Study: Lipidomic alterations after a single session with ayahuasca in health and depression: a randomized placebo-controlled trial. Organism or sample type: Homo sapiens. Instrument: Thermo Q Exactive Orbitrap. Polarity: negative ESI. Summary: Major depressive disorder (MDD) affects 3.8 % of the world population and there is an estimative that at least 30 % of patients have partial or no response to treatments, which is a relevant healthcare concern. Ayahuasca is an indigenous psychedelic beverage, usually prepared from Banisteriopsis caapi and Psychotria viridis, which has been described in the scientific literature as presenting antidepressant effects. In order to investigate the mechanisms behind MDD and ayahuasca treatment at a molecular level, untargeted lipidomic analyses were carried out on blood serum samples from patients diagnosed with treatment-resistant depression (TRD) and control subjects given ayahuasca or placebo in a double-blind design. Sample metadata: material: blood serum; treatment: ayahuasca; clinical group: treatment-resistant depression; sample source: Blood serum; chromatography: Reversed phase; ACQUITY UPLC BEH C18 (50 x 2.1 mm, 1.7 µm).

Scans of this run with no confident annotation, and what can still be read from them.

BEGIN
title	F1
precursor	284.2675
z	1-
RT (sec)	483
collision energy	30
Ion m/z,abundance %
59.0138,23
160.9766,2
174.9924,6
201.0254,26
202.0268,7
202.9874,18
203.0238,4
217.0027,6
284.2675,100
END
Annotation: Composition C18H35O2-; not identified further. The selected precursor is its M+1 isotope peak.

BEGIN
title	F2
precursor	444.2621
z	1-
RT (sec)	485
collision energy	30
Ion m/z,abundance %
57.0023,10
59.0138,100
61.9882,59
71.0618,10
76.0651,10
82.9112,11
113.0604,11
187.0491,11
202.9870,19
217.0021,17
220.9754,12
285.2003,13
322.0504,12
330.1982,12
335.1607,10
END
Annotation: Small ions: 113.0604 C6H9O2-, 71.0618 C3H7N2-, 59.0138 C2H3O2-.

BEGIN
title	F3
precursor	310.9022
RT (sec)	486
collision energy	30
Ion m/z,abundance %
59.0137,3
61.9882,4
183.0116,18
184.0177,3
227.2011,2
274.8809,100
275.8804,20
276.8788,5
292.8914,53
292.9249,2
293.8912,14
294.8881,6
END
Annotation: Reads as inorganic or metal-containing ion. Confidence 0.80. The spectrum may be mixed.
